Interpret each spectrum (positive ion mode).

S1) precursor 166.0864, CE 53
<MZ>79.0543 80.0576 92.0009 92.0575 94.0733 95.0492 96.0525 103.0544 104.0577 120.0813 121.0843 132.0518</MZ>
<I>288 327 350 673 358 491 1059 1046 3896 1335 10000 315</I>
Composition C9H12NO2+; not identified further. Much of the strong signal is not assigned to this ion. tR 708 s.

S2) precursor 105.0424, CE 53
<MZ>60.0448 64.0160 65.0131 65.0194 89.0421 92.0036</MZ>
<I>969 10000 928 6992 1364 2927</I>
Composition C4H6N2Na+; not identified further. This ion alone may not settle the call. Much of the strong signal is not assigned to this ion. tR 701 s.

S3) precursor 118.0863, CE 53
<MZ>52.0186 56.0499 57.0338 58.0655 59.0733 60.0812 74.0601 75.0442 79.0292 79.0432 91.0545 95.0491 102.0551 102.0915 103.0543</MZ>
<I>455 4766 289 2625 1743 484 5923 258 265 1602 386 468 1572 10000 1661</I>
<annotation>"C3H2N+" "C3H6N+" "" "C3H8N+" "" "C3H10N+" "C3H8NO+" "" "" "" "" "" "C4H8NO2+" "" ""</annotation>
Composition C5H12NO2+; not identified further. tR 717 s.

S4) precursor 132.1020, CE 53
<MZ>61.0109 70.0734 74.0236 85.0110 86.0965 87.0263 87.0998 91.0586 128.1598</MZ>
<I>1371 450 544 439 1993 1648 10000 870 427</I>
Likely formula C6H13NO2 ([M+H]+, ion C6H14NO2+). Much of the strong signal is not assigned to this ion. tR 714 s.

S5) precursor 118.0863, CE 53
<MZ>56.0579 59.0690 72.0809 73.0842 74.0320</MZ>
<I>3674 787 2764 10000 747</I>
Composition C5H12NO2+; not identified further. Much of the strong signal is not assigned to this ion. tR 730 s.

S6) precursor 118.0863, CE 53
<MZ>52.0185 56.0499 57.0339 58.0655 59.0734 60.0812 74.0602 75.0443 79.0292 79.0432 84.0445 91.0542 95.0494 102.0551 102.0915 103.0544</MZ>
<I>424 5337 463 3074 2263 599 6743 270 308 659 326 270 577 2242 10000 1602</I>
<annotation>"C3H2N+" "C3H6N+" "C3H5O+" "C3H8N+" "" "C3H10N+" "C3H8NO+" "" "" "" "" "" "" "C4H8NO2+" "" ""</annotation>
Composition C5H12NO2+; not identified further. tR 733 s.

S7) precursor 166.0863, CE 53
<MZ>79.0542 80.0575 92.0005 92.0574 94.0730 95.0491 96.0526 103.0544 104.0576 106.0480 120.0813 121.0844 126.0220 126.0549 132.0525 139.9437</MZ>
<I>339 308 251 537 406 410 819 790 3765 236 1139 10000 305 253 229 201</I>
Composition C9H12NO2+; not identified further. Much of the strong signal is not assigned to this ion. tR 730 s.

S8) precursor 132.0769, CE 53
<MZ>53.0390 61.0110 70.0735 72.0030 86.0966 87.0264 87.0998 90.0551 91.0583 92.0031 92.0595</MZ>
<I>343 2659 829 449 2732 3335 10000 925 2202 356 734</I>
Composition C4H10N3O2+; not identified further. A better scan would help confirm this. Much of the strong signal is not assigned to this ion. tR 695 s.

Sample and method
Organism: Mus musculus
Mass spectrometer: Thermo Q Exactive Orbitrap
Study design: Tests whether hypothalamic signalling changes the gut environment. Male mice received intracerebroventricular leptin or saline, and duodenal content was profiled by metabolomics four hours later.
Sample: material: duodenum intestinal content; treatment: vehicle (saline); time: 4 h after injection; treatment group: Vehicle; chromatography: HILIC; Merck SeQuant ZIC-HILIC (150 x 2.1 mm, 5 µm)
Title: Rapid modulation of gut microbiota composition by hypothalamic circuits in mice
